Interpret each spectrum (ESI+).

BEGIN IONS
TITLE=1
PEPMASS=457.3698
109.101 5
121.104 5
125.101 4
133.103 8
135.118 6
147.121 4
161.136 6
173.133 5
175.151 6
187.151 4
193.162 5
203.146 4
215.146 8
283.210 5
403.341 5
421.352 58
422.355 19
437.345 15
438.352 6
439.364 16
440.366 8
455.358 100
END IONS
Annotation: Ranked ion formulas (unconfirmed): C27H53O3S+ (score 0.20, explains 84%). Elutes at 484 s.

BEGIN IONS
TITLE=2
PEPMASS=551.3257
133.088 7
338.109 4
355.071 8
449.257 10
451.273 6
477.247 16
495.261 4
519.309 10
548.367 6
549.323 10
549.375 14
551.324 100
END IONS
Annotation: Tentative composition C33H44FN2O4+. A better scan would help confirm this. Elutes at 507 s.

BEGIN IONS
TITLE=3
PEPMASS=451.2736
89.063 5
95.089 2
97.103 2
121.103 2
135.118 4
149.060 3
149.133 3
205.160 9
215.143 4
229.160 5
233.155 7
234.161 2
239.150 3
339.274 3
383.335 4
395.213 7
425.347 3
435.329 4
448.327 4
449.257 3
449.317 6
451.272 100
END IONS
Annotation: Precursor loses C4H8 to 395.213. Small ions: 149.133 C11H17+, 135.118 C10H15+. Elutes at 471 s.

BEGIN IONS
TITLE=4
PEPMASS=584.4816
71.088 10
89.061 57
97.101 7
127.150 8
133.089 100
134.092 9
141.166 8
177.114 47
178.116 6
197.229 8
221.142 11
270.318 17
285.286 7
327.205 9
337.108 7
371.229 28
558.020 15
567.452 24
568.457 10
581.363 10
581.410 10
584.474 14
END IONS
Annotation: Tentative composition C34H66NO6+. The call may need more than this one scan. Elutes at 470 s.

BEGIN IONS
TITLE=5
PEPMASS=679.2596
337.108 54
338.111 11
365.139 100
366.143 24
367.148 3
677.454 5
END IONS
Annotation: Ranked ion formulas (unconfirmed): C33H43O15+ (score 0.43, explains 87%). Elutes at 518 s.

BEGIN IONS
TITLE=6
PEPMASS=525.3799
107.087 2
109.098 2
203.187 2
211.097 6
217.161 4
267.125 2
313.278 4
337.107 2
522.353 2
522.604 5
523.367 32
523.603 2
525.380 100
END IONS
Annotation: Tentative composition C28H54NaO7+. A better scan would help confirm this. Elutes at 514 s.

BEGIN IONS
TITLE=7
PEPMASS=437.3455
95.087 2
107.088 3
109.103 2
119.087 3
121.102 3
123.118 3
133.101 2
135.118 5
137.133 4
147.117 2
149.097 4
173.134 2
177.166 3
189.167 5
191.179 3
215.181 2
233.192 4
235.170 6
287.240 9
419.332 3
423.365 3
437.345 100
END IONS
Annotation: Precursor loses H2O to 419.332. Small ions: 147.117 C11H15+, 137.133 C10H17+, 123.118 C9H15+, 121.102 C9H13+, 95.087 C7H11+. Elutes at 535 s.

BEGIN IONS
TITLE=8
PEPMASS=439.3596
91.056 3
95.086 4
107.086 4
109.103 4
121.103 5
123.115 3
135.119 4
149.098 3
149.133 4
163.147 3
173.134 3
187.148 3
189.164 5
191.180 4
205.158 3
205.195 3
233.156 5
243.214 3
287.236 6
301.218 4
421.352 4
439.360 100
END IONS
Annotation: Tentative composition C30H47O2+. Confidence 0.87. Elutes at 546 s.
Assigned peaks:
m/z 95.086 C7H11+
m/z 107.086 C8H11+
m/z 149.133 C11H17+
m/z 163.147 C12H19+
m/z 173.134 C13H17+
m/z 187.148 C14H19+
m/z 189.164 C14H21+
m/z 191.180 C14H23+
m/z 205.158 C14H21O+
m/z 205.195 C15H25+
m/z 287.236 C20H31O+ (C10H16O lost)
m/z 301.218 C20H29O2+ (C10H18 lost)
m/z 439.360 C30H47O2+ precursor

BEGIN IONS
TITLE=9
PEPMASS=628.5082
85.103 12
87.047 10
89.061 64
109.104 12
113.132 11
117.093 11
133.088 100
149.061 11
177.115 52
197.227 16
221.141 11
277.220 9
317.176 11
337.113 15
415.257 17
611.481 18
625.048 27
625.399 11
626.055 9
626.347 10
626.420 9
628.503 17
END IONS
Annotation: Precursor loses NH3 to 611.481. Small ions: 113.132 C8H17+. Elutes at 470 s.

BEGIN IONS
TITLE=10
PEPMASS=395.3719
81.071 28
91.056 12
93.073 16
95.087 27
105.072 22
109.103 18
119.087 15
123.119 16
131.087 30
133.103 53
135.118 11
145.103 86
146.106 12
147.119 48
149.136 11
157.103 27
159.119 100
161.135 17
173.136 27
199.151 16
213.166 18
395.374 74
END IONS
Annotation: Small ions: 135.118 C10H15+. Elutes at 467 s.

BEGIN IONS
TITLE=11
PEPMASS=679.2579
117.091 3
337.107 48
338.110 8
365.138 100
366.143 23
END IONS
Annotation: Ranked ion formulas (unconfirmed): C33H43O15+ (score 0.50, explains 86%); C31H44NaO15+ (score 0.12, explains 86%). If right, neutral C33H42O15, [M+H]+. Under C33H43O15+: peaks explained: 365.138 C22H21O5+, 337.107 C20H17O5+. Elutes at 541 s.

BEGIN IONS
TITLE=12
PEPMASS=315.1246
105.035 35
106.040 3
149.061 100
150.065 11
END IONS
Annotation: Likely Diethylene glycol dibenzoate, O=C(OCCOCCOC(=O)c1ccccc1)c1ccccc1 or a close isomer (C18H18O5, [M+H]+). Confidence 0.89. Elutes at 543 s.
Assigned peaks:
m/z 105.035 C7H5O+
m/z 149.061 C9H9O2+ (C9H10O3 lost)
Structure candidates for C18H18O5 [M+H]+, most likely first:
Diethylene glycol dibenzoate, O=C(OCCOCCOC(=O)c1ccccc1)c1ccccc1: 45%
other: 55%

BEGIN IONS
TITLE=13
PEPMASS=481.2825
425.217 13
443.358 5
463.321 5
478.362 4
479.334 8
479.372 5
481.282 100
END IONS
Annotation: Tentative composition C32H37N2O2+. A better scan would help confirm this. Elutes at 494 s.

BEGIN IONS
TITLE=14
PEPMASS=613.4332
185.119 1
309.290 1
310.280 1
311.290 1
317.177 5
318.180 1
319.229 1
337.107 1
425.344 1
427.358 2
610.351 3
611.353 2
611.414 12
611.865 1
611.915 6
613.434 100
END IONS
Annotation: Tentative composition C32H62NaO9+. This ion alone may not settle the call. Elutes at 510 s.

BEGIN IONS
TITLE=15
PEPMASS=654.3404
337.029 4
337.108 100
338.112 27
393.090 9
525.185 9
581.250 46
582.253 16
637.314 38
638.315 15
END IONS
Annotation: Precursor loses NH3 to 637.314. Ranked ion formulas (unconfirmed): C33H53NO10P+ (score 0.30, explains 98%). Elutes at 498 s.

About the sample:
Sample origin: Homo sapiens
Instrument: maXis
Preparation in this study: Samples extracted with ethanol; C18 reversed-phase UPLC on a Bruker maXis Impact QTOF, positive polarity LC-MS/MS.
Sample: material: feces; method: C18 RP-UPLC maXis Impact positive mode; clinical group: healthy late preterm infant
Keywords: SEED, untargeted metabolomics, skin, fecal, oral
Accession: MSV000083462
